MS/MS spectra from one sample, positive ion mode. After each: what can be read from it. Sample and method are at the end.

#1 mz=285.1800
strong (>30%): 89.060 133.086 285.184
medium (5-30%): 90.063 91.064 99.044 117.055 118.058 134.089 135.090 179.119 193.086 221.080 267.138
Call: By mass alone: 117.055 C5H9O3+, 99.044 C5H7O2+, 89.060 C4H9O2+. Possible markers: 89.060 (polyethylene glycol unit). RT 171 s.

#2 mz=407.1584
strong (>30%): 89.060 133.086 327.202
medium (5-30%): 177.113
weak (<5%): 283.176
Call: Likely O=S(=O)(O)OCCOCCOCCOCCOCCOCCOCCO (C14H30O11S, [M+H]+). Class: Organic sulfuric acids and derivatives. RT 172 s.
Candidates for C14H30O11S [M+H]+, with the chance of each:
- O=S(=O)(O)OCCOCCOCCOCCOCCOCCOCCO: 0.74
- none of these: 0.26
Peaks:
- 89.060 C4H9O2+
- 177.113 C8H17O4+
- 283.176 C12H27O7+
- 327.202 C14H31O8+ (loss of SO3)

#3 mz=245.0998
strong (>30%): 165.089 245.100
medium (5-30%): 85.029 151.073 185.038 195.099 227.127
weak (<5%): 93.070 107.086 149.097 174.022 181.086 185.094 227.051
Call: Ion formula probably C9H18NaO6+. RT 176 s.
Peaks:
- 85.029 C4H5O2+
- 93.070 C7H9+
- 107.086 C8H11+
- 151.073 C7H12NaO2+ (loss of C2H6O4)
- 165.089 C8H14NaO2+ (loss of CH4O4)
- 245.100 C9H18NaO6+ precursor

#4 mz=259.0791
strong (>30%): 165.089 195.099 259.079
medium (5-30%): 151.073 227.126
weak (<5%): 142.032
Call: Likely formula C9H16O7 ([M+Na]+, ion C9H16NaO7+). Class: Carboxylic acids and derivatives. Another ion of the same compound would help confirm this. RT 177 s.
Peaks:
- 151.073 C7H12NaO2+
- 259.079 C9H16NaO7+ precursor

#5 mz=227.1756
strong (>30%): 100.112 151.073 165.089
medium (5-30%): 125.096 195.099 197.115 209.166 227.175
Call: Ion formula probably C12H23N2O2+. This scan alone may not settle the call. Much of the strong signal is not assigned to this ion. RT 177 s.

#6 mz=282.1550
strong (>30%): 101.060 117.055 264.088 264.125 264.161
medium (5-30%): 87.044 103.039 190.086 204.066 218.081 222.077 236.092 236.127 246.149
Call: Likely formula C11H20O7 ([M+NH4]+, ion C11H24NO7+). RT 178 s.

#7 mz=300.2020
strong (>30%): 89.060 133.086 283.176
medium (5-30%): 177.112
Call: Likely Hexaethylene glycol, OCCOCCOCCOCCOCCOCCO (C12H26O7, [M+NH4]+). Class: Organooxygen compounds. RT 178 s.
Candidates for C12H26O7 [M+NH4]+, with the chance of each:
- Hexaethylene glycol, OCCOCCOCCOCCOCCOCCO: 0.77
- none of these: 0.23
Peaks:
- 89.060 C4H9O2+
- 283.176 C12H27O7+ (loss of NH3)

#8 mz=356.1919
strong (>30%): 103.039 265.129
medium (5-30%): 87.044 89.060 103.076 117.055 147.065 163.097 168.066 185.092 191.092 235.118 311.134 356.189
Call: Likely formula C14H26O9 ([M+NH4]+, ion C14H30NO9+). RT 180 s.
Candidates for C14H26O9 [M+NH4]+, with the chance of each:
- CCOC(=O)COCCOCCOCCOCCOCC(=O)O: 0.21
- none of these: 0.79
Peaks:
- 87.044 C4H7O2+
- 89.060 C4H9O2+
- 103.039 C4H7O3+
- 103.076 C5H11O2+
- 117.055 C5H9O3+
- 147.065 C6H11O4+
- 163.097 C7H15O4+
- 168.066 C8H10NO3+
- 191.092 C8H15O5+
- 235.118 C10H19O6+
- 265.129 C11H21O7+ (loss of C3H9NO2)
- 311.134 C12H23O9+ (loss of C2H7N)
- 356.189 C14H30NO9+ precursor

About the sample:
Source given for the study: environmental samples
Instrument: Q Exactive
Study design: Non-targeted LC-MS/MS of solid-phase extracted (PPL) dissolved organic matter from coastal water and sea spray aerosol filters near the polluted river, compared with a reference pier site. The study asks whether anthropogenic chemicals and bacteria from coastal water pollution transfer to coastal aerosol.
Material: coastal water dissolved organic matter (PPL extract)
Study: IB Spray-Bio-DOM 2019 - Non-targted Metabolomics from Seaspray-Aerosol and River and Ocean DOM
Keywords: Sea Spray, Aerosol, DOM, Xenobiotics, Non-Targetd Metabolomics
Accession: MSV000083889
